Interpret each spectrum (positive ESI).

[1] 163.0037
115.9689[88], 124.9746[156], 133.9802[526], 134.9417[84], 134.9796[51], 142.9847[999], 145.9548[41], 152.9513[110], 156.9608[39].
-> Reads as inorganic or metal-containing ion. (p = 0.80). tR 2.1 min.

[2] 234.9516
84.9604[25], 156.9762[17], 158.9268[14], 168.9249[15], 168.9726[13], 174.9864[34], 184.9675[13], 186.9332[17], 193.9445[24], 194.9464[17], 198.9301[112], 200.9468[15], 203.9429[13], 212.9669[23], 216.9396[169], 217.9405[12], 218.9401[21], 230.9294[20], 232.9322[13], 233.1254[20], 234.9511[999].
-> Reads as inorganic or metal-containing ion. (p = 0.80). tR 2.1 min.

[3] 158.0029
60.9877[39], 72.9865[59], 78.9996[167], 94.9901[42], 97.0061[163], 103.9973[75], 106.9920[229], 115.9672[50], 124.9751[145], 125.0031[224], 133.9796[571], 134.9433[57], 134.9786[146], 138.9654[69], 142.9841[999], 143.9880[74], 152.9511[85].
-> Reads as inorganic or metal-containing ion. (p = 0.80). tR 2.2 min.

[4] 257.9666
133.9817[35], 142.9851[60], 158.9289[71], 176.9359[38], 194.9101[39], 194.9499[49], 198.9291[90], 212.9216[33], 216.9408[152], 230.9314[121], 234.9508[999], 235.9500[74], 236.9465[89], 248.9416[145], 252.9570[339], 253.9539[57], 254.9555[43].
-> Reads as inorganic or metal-containing ion. (p = 0.80). tR 2.2 min.

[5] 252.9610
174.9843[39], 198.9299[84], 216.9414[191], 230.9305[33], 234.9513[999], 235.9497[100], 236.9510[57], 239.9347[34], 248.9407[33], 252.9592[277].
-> Reads as inorganic or metal-containing ion. (p = 0.80). tR 2.2 min.

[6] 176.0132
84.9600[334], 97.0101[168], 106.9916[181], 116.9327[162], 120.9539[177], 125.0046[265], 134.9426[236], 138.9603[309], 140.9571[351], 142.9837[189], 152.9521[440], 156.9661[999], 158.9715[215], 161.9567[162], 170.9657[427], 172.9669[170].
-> Reads as inorganic or metal-containing ion. (p = 0.80). tR 2.2 min.

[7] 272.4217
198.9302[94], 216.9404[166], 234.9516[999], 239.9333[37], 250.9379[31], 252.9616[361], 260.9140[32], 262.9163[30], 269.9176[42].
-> Reads as inorganic or metal-containing ion. (p = 0.80). tR 2.3 min.

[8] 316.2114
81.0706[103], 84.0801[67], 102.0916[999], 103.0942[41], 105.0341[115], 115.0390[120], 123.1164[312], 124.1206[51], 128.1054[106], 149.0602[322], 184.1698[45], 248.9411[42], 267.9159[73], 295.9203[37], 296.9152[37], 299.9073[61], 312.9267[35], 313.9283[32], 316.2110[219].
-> C16H30NO5+; most likely C16H29NO5 as [M+H]+. No structure assigned. Likely class: Fatty Acyls. (p = 0.88). tR 2.3 min.
Ranked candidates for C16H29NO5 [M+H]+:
- COC(=O)CCC(=O)OCCN1C(C)(C)CC(O)CC1(C)C: 21%
- COC(=O)CCC(=O)OC1CC(C)(C)N(CCO)C(C)(C)C1 (in silico): 6%
- none of these: 73%
Peaks:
- 81.0706 C6H9+
- 84.0801 C5H10N+
- 102.0916 C5H12NO+
- 105.0341 C7H5O+
- 115.0390 C5H7O3+
- 123.1164 C9H15+
- 149.0602 C9H9O2+
- 184.1698 C11H22NO+
- 316.2110 precursor

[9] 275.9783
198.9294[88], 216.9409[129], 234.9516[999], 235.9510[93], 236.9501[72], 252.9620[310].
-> Reads as inorganic or metal-containing ion. (p = 0.80). tR 2.3 min.

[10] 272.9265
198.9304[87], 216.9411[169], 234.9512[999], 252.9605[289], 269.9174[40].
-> Reads as inorganic or metal-containing ion. (p = 0.80). tR 2.3 min.

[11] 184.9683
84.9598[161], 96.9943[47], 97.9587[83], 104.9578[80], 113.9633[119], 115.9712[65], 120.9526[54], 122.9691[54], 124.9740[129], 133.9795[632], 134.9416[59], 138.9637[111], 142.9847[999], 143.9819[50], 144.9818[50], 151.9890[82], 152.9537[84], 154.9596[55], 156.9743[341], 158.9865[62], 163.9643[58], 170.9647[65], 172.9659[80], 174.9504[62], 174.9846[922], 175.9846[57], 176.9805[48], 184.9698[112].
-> Reads as inorganic or metal-containing ion. (p = 0.80). tR 2.4 min.

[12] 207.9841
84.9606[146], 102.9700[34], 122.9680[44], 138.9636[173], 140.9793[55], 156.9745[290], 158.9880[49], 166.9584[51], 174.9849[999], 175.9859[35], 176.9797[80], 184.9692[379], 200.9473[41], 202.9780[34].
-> Reads as inorganic or metal-containing ion. (p = 0.80). tR 2.4 min.

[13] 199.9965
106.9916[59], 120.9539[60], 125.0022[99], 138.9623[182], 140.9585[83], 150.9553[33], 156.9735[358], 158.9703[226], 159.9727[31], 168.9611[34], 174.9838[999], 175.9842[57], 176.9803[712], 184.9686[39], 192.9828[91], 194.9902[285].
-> Reads as inorganic or metal-containing ion. (p = 0.80). tR 2.5 min.

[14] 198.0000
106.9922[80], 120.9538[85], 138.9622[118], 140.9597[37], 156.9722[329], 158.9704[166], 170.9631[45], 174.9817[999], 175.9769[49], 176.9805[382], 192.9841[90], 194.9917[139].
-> Reads as inorganic or metal-containing ion. (p = 0.80). tR 2.5 min.

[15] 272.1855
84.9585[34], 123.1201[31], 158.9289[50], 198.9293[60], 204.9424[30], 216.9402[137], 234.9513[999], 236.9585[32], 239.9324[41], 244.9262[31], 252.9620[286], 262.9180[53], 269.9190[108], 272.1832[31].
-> Reads as inorganic or metal-containing ion. (p = 0.80). tR 2.5 min.

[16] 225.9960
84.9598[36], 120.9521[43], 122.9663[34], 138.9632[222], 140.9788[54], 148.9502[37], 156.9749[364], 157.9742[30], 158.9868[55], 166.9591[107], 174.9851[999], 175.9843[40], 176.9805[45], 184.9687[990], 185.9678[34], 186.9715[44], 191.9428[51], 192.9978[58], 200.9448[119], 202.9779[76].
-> Reads as inorganic or metal-containing ion. (p = 0.80). tR 2.6 min.

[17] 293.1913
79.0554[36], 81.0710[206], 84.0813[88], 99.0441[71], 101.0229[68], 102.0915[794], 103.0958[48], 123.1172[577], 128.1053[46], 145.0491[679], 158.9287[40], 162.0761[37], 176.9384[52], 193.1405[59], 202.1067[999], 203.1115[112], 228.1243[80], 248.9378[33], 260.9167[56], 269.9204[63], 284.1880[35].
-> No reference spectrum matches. Formula: undetermined. tR 2.6 min.

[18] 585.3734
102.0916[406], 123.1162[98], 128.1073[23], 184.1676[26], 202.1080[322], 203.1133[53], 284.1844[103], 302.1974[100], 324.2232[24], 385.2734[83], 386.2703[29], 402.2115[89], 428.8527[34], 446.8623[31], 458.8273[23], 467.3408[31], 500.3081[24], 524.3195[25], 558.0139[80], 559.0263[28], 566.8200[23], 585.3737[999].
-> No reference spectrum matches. Formula: undetermined. tR 2.6 min.

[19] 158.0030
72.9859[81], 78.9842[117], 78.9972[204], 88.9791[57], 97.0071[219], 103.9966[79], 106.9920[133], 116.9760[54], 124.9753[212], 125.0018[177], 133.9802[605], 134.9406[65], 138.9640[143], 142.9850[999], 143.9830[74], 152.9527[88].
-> Reads as inorganic or metal-containing ion. (p = 0.80). tR 2.7 min.

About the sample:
Organism: Mus musculus
Mass spectrometer: impact
Preparation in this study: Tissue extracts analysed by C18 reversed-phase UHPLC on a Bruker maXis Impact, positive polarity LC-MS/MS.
Treatment: GBS colonization
Method: C18 RP-UHPLC positive maXis Impact
Material: vagina
